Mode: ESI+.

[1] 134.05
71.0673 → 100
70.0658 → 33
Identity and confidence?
Reads as inorganic or metal-containing ion. This scan alone may not settle the call. RT 58 s.

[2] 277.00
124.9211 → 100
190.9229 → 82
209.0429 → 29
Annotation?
Reads as inorganic or metal-containing ion. This scan alone may not settle the call. RT 59 s.

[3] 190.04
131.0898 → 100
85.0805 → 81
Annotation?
Reads as inorganic or metal-containing ion. This scan alone may not settle the call. RT 60 s.

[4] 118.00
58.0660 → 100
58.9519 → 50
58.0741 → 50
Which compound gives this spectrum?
Reads as inorganic or metal-containing ion. This scan alone may not settle the call. RT 61 s.

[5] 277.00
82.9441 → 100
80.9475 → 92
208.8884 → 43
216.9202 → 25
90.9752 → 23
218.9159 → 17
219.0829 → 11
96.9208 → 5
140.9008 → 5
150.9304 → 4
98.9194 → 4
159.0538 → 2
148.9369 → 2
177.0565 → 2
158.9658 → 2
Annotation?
Reads as inorganic or metal-containing ion. RT 61 s.

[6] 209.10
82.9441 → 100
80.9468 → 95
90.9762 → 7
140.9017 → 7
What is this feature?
Reads as inorganic or metal-containing ion. RT 62 s.

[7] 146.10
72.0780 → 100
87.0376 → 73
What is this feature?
Reads as inorganic or metal-containing ion. This scan alone may not settle the call. RT 63 s.

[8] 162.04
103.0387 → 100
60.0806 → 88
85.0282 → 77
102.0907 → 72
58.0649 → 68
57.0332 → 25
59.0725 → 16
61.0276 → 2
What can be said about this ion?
By mass alone: 103.0387 C4H7O3+, 85.0282 C4H5O2+, 58.0649 C3H8N+, 57.0332 C3H5O+. Often a marker: 85.0282 (the acylcarnitine marker); isomers are possible. RT 64 s.

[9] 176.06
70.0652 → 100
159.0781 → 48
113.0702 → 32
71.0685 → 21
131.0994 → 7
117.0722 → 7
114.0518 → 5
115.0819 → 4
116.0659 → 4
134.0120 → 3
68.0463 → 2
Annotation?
Reads as inorganic or metal-containing ion. This scan alone may not settle the call. RT 64 s.

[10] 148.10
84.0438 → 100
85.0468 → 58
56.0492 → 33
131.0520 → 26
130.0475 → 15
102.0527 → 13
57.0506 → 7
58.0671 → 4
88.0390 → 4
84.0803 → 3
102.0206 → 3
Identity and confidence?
Reads as inorganic or metal-containing ion. This scan alone may not settle the call. RT 65 s.

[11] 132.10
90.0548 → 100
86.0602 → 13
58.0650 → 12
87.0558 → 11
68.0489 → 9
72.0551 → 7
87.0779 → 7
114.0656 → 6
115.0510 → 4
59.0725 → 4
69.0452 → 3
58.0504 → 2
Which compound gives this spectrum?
By mass alone: 90.0548 C3H8NO2+, 86.0602 C4H8NO+, 58.0650 C3H8N+. RT 65 s.

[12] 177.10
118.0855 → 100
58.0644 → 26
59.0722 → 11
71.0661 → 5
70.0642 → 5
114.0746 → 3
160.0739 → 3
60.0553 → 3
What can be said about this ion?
Reads as inorganic or metal-containing ion. This scan alone may not settle the call. RT 66 s.

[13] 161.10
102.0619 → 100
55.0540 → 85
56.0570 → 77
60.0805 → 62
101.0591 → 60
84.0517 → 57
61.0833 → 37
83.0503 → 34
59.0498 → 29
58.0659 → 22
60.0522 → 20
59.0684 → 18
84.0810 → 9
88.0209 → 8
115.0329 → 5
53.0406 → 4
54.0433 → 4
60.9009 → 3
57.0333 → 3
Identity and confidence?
Reads as inorganic or metal-containing ion. This scan alone may not settle the call. RT 70 s.

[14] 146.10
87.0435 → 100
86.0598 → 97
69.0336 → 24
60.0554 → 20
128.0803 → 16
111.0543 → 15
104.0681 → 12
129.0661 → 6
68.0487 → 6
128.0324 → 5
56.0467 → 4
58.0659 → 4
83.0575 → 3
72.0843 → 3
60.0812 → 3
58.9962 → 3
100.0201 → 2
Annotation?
Reads as inorganic or metal-containing ion. This scan alone may not settle the call. RT 72 s.

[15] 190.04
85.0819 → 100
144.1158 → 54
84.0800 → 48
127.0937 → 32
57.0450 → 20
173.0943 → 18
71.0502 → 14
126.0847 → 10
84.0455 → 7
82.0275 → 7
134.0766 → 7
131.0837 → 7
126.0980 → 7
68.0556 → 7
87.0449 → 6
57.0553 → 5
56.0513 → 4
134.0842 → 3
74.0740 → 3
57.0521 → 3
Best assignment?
Reads as inorganic or metal-containing ion. This scan alone may not settle the call. RT 74 s.

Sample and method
Sample origin: Mus musculus
Acquired on: ABI Sciex 5600 TripleTOF
Preparation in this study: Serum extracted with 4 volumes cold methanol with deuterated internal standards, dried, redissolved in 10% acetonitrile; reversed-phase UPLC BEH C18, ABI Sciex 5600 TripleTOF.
Material: serum
Genotype: wild type
Treatment: untreated control
Sample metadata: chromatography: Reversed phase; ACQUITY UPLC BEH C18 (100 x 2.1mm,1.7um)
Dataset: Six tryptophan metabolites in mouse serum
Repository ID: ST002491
